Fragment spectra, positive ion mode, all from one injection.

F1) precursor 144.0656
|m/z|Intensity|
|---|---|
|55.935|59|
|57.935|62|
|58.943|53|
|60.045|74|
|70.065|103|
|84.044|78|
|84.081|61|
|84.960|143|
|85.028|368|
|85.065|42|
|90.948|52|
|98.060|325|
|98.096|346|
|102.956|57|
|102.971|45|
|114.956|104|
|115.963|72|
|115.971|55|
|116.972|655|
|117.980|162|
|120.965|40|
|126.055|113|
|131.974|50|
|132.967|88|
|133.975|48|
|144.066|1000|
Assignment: Ion formula C6H10NO3+; adduct and structure open. It comes off at 285 s.

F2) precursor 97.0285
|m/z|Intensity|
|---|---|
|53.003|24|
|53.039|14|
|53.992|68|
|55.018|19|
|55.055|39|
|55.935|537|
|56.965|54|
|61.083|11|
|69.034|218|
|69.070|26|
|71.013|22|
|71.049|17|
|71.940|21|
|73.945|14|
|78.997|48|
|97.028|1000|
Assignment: Tentative composition C5H5O2+. It comes off at 281 s.

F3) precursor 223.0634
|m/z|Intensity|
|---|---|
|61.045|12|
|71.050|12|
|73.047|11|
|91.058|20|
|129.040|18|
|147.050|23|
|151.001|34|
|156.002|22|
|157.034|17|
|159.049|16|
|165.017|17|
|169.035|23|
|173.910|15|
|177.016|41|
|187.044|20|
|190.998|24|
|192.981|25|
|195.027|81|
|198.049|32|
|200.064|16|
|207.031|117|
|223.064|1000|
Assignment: Likely siloxane background ion. This scan alone may not settle the call. Estimated probability 0.93. It comes off at 282 s.

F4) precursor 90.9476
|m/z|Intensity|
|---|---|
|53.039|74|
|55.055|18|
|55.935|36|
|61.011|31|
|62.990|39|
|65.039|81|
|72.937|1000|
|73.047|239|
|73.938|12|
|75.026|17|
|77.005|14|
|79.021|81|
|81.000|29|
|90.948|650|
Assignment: Neutral losses: H2O to 72.937. No confident formula. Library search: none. It comes off at 282 s.

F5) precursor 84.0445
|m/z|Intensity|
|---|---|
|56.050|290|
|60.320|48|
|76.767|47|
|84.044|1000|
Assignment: Ion formula C4H6NO+; adduct and structure open. This scan alone may not settle the call. Estimated probability 0.98. It comes off at 282 s.
Assigned peaks: 56.050 = C3H6N+ loss of CO | 84.044 = C4H6NO+ precursor

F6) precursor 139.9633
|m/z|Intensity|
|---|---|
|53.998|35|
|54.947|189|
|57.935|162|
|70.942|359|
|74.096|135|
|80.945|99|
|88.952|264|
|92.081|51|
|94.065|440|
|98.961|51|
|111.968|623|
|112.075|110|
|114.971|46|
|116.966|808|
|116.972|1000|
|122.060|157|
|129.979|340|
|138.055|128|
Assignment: Likely inorganic or metal-containing ion. Estimated probability 0.80. It comes off at 282 s.

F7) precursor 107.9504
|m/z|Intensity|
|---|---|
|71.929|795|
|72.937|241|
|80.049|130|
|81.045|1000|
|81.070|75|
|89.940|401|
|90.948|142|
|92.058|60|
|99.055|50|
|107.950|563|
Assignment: Likely inorganic or metal-containing ion. Estimated probability 0.80. It comes off at 288 s.

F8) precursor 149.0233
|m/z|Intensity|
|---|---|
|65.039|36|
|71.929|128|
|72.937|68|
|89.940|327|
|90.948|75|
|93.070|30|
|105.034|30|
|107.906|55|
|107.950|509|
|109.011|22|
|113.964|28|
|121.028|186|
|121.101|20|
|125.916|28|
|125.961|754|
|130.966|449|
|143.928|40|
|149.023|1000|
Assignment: Likely inorganic or metal-containing ion. Estimated probability 0.80. It comes off at 284 s.

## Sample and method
Organism or sample type: Homo sapiens
Method: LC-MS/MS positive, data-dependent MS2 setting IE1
Material: serum (reference material SRM 909c)
Dataset: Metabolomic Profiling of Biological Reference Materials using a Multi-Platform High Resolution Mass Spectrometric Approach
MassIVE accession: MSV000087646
